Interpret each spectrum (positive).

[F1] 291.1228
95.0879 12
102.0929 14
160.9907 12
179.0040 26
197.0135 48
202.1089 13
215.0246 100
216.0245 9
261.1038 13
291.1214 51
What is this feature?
Tentative composition C14H20NaO5+. This ion alone may not settle the call. Much of the strong signal is not assigned to this ion. RT 192 s.

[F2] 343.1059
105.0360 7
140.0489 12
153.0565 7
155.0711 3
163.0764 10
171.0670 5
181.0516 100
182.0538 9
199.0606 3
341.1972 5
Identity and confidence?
[M+H-H2O]+ of C15H20O10; a weak lead is COc1cc(C(=O)OCC2OC(O)C(O)C(O)C2O)cc(OC)c1O or something close to it. Estimated probability 0.52. RT 197 s.
Annotated peaks: 181.0516 = C9H9O4+ | 171.0670 = C8H11O4+ | 163.0764 = C10H11O2+ | 153.0565 = C8H9O3+
Chance of each structure: COc1cc(C(=O)OCC2OC(O)C(O)C(O)C2O)cc(OC)c1O as [M+H-H2O]+ 0.52 | Benzoic acid + 1O, 2MeO, O-Hex, COc1cc(C(=O)OC2OC(CO)C(O)C(O)C2O)cc(OC)c1O as [M+H-H2O]+ 0.09 | COc1cc2cc(OC)c1OC1OC(COC2=O)C(O)C(O)C1O as [M+H]+ 0.03 | other 0.36

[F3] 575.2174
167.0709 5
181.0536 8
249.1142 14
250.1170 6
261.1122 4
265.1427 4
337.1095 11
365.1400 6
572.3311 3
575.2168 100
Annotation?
[M+Na]+ of C27H36O12; probably Lyoniside, COc1cc(C2c3c(cc(OC)c(O)c3OC)CC(CO)C2COC2OCC(O)C(O)C2O)cc(OC)c1O or a near isomer. This scan alone may not settle the call. Estimated probability 0.70. RT 197 s.
Annotated peaks: 575.2168 = precursor | 249.1142 = C14H17O4+ | 167.0709 = C9H11O3+
Chance of each structure for C27H36O12 [M+Na]+: Lyoniside, COc1cc(C2c3c(cc(OC)c(O)c3OC)CC(CO)C2COC2OCC(O)C(O)C2O)cc(OC)c1O 0.21 | COc1cc(C2c3c(cc(OC)c(OC4OCC(O)C(O)C4O)c3OC)CC(CO)C2CO)cc(OC)c1O 0.04 | other 0.75

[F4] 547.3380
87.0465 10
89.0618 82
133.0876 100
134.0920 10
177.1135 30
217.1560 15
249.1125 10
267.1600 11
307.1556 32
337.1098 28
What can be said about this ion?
[M+H]+ of C24H50O13; best candidate, uncertain: dodecaethylene glycol, OCCOCCOCCOCCOCCOCCOCCOCCOCCOCCOCCOCCO. Estimated probability 0.69. RT 198 s.
Annotated peaks: 267.1600 = C15H23O4+ | 249.1125 = C14H17O4+ | 177.1135 = C8H17O4+ | 133.0876 = C6H13O3+ | 89.0618 = C4H9O2+
Chance of each structure for C24H50O13 [M+H]+: dodecaethylene glycol, OCCOCCOCCOCCOCCOCCOCCOCCOCCOCCOCCOCCO 0.69 | other 0.31

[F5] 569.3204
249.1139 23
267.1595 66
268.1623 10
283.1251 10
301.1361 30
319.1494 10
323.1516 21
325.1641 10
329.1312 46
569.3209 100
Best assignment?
Tentative composition C24H50NaO13+. This ion alone may not settle the call. RT 200 s.

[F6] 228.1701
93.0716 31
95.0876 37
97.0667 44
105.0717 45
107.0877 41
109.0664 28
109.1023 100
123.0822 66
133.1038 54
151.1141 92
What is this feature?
C13H23O3+; most likely C13H22O3 as [M+H]+. No structure assigned. The selected precursor is its M+1 isotope peak. Estimated probability 0.74. RT 201 s.

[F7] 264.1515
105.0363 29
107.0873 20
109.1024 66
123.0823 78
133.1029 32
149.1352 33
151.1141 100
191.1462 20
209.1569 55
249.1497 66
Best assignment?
Low-mass fragments fit 109.1024 C8H13+, 107.0873 C8H11+. RT 201 s.

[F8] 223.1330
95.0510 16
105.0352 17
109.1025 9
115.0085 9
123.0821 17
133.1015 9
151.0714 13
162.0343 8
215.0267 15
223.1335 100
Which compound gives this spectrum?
Tentative composition C13H19O3+. RT 203 s.

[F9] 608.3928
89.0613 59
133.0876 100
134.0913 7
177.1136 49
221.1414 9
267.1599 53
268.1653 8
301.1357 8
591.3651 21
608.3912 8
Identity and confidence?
[M+NH4]+ of C26H54O14; best candidate, uncertain: HO-PEG13-OH, OCCOCCOCCOCCOCCOCCOCCOCCOCCOCCOCCOCCOCCO. Estimated probability 0.61. RT 204 s.
Annotated peaks: 608.3912 = precursor | 591.3651 = C26H55O14+ | 267.1599 = C15H23O4+ | 177.1136 = C8H17O4+ | 133.0876 = C6H13O3+ | 89.0613 = C4H9O2+
Chance of each structure for C26H54O14 [M+NH4]+: HO-PEG13-OH, OCCOCCOCCOCCOCCOCCOCCOCCOCCOCCOCCOCCOCCO 0.61 | other 0.39

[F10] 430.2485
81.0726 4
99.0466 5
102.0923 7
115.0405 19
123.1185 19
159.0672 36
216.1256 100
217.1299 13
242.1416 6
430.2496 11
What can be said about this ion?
[M+H]+ of C21H35NO8, probably COC(=O)CCC(=O)OCCN1C(C)(C)CC(OC(=O)CCC(=O)OC)CC1(C)C. Estimated probability 0.78. RT 206 s.
Annotated peaks: 430.2496 = precursor | 242.1416 = C12H20NO4+ | 216.1256 = C10H18NO4+ | 159.0672 = C7H11O4+ (piece *CCOC(=O)CCC(=O)OC) | 123.1185 = C9H15+ | 115.0405 = C5H7O3+ (piece *C(=O)CCC(=O)OC) | 102.0923 = C5H12NO+
Chance of each structure for C21H35NO8 [M+H]+: COC(=O)CCC(=O)OCCN1C(C)(C)CC(OC(=O)CCC(=O)OC)CC1(C)C 0.78 | other 0.22

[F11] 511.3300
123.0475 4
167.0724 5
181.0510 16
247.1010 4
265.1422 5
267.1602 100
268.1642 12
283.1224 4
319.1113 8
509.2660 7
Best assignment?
Tentative composition C26H48NaO8+. This scan alone may not settle the call. Estimated probability 0.81. RT 207 s.
Annotated peaks: 181.0510 = C9H9O4+ | 167.0724 = C9H11O3+

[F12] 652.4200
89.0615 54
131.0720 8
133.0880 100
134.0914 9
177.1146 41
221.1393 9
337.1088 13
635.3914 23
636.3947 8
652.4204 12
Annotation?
[M+NH4]+ of C28H58O15, probably HO-PEG14-OH, OCCOCCOCCOCCOCCOCCOCCOCCOCCOCCOCCOCCOCCOCCO. Estimated probability 0.84. RT 208 s.
Annotated peaks: 652.4204 = precursor | 635.3914 = C28H59O15+ | 221.1393 = C10H21O5+ (piece *CCOCCOCCOCCOCCO) | 177.1146 = C8H17O4+ (piece *CCOCCOCCOCCO) | 133.0880 = C6H13O3+ (piece *CCOCCOCCO) | 131.0720 = C6H11O3+ | 89.0615 = C4H9O2+ (piece *CCOCCO)
Chance of each structure for C28H58O15 [M+NH4]+: HO-PEG14-OH, OCCOCCOCCOCCOCCOCCOCCOCCOCCOCCOCCOCCOCCOCCO 0.84 | other 0.16

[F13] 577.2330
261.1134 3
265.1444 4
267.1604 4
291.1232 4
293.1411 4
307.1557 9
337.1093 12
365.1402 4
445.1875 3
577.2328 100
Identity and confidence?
C27H38NaO12+; most likely C27H38O12 as [M+Na]+. No structure assigned. This ion alone may not settle the call. Estimated probability 0.85. RT 208 s.
Annotated peaks: 577.2328 = precursor | 293.1411 = C16H21O5+

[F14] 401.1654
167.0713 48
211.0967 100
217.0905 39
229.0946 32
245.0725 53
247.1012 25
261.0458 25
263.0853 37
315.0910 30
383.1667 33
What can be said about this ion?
Candidate ion formulas, none certain: C20H25N4O3S+ (94% of fragment height). RT 211 s.

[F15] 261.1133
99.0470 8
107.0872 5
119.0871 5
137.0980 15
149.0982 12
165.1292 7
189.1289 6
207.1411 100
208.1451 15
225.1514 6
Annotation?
Tentative composition C15H17O4+. This scan alone may not settle the call. Much of the strong signal is not assigned to this ion. RT 212 s.

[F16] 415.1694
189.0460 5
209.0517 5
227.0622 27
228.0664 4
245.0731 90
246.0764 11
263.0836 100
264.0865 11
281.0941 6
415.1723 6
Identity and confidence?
Candidate ion formulas, none certain: C22H27N2O4S+ (100% of fragment height). RT 213 s.

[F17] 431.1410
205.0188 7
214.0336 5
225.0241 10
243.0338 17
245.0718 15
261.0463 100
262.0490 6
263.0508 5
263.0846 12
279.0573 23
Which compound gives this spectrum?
Likely iron adduct ion: FeC18H31O8+. Estimated probability 0.68. RT 213 s.

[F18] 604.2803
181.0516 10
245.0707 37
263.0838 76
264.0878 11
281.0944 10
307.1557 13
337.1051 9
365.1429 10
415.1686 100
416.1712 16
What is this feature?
C30H39N5NaO7+; most likely C30H39N5O7 as [M+Na]+. No structure assigned. This ion alone may not settle the call. Estimated probability 0.70. RT 214 s.

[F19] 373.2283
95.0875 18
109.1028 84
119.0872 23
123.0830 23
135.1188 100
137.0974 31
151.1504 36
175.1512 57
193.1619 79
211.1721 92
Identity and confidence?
Low-mass fragments fit 151.1504 C11H19+, 135.1188 C10H15+, 109.1028 C8H13+, 95.0875 C7H11+. RT 215 s.

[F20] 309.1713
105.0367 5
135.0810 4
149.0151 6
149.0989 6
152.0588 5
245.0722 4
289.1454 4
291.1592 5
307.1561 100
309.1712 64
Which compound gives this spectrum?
Tentative composition C15H26NaO5+. This scan alone may not settle the call. Much of the strong signal is not assigned to this ion. RT 215 s.

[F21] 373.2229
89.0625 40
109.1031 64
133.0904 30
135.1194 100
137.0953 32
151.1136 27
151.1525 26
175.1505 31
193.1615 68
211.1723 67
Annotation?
Composition C19H33O7+; not identified further. Estimated probability 1.00. RT 216 s.
Annotated peaks: 211.1723 = C13H23O2+ | 193.1615 = C13H21O+ | 175.1505 = C13H19+ | 151.1136 = C10H15O+ | 137.0953 = C9H13O+ | 109.1031 = C8H13+

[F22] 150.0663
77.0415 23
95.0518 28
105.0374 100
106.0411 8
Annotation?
C7H8N3O+; most likely C7H7N3O as [M+H]+. No structure assigned. Much of the strong signal is not assigned to this ion. RT 222 s.

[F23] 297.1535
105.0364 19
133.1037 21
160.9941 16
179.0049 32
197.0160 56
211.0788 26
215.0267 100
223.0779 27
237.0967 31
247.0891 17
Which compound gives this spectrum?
No confident match or formula. RT 226 s.

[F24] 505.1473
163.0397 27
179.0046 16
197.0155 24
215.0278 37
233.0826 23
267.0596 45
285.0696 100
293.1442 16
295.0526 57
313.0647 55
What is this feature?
Likely iron adduct ion: FeC17H34N2O10Na+. Estimated probability 0.68. RT 226 s.

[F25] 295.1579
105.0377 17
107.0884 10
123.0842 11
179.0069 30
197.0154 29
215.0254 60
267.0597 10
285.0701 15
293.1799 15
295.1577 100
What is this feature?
No annotation. RT 239 s.

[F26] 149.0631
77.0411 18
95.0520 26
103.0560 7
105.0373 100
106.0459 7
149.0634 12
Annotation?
Candidate ion formulas, none certain: C6H13O2S+ (61% of fragment height). Top candidate: [M+H]+ of C6H12O2S. Under C6H13O2S+: peaks explained: 105.0373 C4H9OS+, 77.0411 C3H9S+. RT 242 s.

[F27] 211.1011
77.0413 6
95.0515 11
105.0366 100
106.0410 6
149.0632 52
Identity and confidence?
Candidate ion formulas, none certain: C8H19O4S+ (69% of fragment height). RT 242 s.

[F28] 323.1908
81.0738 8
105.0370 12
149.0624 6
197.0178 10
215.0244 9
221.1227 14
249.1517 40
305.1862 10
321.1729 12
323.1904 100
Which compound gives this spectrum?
Candidate ion formulas, none certain: C15H31O5S+ (57% of fragment height). RT 248 s.

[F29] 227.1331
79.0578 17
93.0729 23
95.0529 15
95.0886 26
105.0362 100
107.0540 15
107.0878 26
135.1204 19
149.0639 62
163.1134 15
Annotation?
Low-mass fragments fit 107.0878 C8H11+. RT 250 s.

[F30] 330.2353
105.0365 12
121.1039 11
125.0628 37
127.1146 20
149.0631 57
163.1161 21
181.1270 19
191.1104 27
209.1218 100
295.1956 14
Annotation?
Tentative composition C16H32N3O4+. The call may need more than this one scan. Much of the strong signal is not assigned to this ion. RT 261 s.

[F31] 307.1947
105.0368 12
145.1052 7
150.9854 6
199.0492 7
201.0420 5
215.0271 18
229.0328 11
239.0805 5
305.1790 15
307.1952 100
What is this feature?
Tentative composition C18H27O4+. This scan alone may not settle the call. RT 271 s.

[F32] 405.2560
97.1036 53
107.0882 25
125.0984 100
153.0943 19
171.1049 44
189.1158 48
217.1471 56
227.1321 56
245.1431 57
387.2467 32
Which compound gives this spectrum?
Mass differences fit H2O to 387.2467. Low-mass fragments fit 125.0984 C8H13O+. RT 282 s.

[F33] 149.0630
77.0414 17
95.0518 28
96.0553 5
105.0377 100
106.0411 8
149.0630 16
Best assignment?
Candidate ion formulas, none certain: C6H13O2S+ (57% of fragment height). RT 284 s.

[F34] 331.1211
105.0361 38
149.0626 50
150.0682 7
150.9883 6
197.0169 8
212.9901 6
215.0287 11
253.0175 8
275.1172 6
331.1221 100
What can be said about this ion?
Tentative composition C18H19O6+. This scan alone may not settle the call. RT 287 s.

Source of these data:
Sample origin: Homo sapiens
Instrument: maXis
Preparation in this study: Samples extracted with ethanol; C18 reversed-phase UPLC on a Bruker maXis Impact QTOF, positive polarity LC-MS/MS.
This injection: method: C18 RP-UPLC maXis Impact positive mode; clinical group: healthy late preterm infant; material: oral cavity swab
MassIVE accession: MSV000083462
